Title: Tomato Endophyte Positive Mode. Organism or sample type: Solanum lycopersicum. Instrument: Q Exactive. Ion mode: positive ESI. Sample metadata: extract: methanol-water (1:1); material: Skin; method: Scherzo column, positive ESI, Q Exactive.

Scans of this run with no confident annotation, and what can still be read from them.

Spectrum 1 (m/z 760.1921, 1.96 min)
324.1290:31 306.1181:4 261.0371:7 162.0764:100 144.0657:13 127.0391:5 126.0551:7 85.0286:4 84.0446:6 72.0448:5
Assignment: Small ions: 144.0657 C6H10NO3+, 126.0551 C6H8NO2+, 84.0446 C4H6NO+, 72.0448 C3H6NO+. Formula: undetermined. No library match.

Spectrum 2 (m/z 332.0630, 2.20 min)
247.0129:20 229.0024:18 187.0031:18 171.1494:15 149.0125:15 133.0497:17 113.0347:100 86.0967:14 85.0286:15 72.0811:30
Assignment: Small ions: 113.0347 C4H5N2O2+, 86.0967 C5H12N+, 85.0286 C4H5O2+, 72.0811 C4H10N+. Formula: undetermined. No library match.

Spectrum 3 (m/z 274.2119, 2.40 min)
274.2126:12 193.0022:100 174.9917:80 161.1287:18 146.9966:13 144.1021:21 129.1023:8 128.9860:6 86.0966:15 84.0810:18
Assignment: Tentative composition C13H28N3O3+. This scan alone may not settle the call. Some main peaks are unassigned, so the spectrum may be mixed.
